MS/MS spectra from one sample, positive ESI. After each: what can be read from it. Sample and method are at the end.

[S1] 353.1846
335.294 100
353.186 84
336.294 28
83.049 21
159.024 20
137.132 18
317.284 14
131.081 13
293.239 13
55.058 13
Tentative composition C21H25N2O3+. A better scan would help confirm this. RT 125 s.

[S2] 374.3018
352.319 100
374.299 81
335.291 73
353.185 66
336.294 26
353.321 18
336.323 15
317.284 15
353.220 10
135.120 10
The ion is C22H41NNaO2+. Another ion of the same compound would help confirm this. Much of the strong signal is not assigned to this ion. RT 125 s.

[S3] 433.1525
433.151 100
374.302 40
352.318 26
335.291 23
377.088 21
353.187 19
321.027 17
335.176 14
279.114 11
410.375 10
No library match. Formula: undetermined. Neutral losses: HPO3 to 353.187, H3PO4 to 335.176. RT 125 s.

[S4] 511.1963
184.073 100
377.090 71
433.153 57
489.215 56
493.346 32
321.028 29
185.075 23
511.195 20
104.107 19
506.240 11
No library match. Formula: undetermined. Neutral losses: C6H6 to 433.153. Low-mass fragments fit 104.107 C5H14NO+. Possible markers: 104.107 (choline). RT 125 s.

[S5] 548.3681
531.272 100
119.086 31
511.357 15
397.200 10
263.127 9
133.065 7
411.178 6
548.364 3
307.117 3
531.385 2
The ion is C28H55NO7P+. Much of the strong signal is not assigned to this ion. RT 126 s.

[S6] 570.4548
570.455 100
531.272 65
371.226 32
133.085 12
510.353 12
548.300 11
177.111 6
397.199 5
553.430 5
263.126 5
Likely formula C29H60O9 ([M+NH4]+, ion C29H64NO9+). RT 126 s.

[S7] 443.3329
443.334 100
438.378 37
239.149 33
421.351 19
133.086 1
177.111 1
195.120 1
The ion is C23H48NaO6+. Another ion of the same compound would help confirm this. RT 128 s.

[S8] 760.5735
760.576 100 precursor
532.334 19 C23H50NO12+
547.330 14 C24H51O13+
473.262 10
630.376 4
133.086 4 C6H13O3+
532.276 4
177.111 3 C8H17O4+
510.354 2
743.551 1 C38H79O13+ loss of NH3
Tentative composition C38H82NO13+. This spectrum alone may not be enough to confirm it. RT 132 s.

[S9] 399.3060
399.306 100 precursor
195.121 47 C8H19O5+
377.324 30
394.350 15
177.112 2
133.085 2
151.095 2
377.089 2
377.196 1
333.246 1
Tentative composition C21H44NaO5+. A better scan would help confirm this. RT 132 s.

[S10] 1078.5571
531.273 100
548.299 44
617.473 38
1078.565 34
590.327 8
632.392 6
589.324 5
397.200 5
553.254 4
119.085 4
Tentative composition C66H80NO12+. Another ion of the same compound would help confirm this. Much of the strong signal is not assigned to this ion. RT 134 s.

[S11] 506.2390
489.217 100 C23H39O7P2+ loss of NH3
377.091 100 C15H23O7P2+
433.154 65 C19H31O7P2+ loss of C4H11N
355.282 57 C21H39O4+
321.029 33 C11H15O7P2+
506.242 20 precursor
331.215 12
302.245 12
313.205 11
147.019 8 C5H8O3P+
Likely formula C23H38O7P2 ([M+NH4]+, ion C23H42NO7P2+). RT 135 s.
Chance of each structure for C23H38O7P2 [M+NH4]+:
- 0.18 CC(C)(C)c1cc(C(C)(C)C)c(OP2OCC3(CO2)COP(=O)(O)OC3)c(C(C)(C)C)c1 (in silico)
- 0.82 other

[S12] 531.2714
119.086 100 C9H11+
531.273 77 precursor
489.217 32
377.090 27
433.154 18
133.064 17 C9H9O+
519.402 15
321.029 11
517.378 10
355.281 9
Tentative composition C33H39O6+. Another ion of the same compound would help confirm this. RT 136 s.

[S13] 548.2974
531.274 100 C33H39O6+ loss of NH3
119.086 31 C9H11+
548.300 14 precursor
397.201 9 C24H29O5+
263.128 9 C15H19O4+
133.065 7 C9H9O+
411.179 5 C24H27O6+
307.117 3
489.216 3
377.090 2
Likely formula C33H38O6 ([M+NH4]+, ion C33H42NO6+). RT 136 s.

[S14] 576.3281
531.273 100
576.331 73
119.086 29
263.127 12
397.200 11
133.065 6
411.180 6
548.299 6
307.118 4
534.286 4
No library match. Ranked ion formulas (unconfirmed): C35H46NO6+ (score 0.13, explains 94%). Neutral losses: C2H7N to 531.273. Low-mass fragments fit 119.086 C9H11+. RT 136 s.

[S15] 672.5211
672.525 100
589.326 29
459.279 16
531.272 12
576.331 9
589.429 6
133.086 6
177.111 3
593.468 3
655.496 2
Tentative composition C34H74NO11+. RT 136 s.

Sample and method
Source: Homo sapiens
Study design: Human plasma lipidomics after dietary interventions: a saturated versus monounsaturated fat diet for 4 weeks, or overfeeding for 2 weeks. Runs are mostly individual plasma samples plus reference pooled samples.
Sample: material: plasma
Project: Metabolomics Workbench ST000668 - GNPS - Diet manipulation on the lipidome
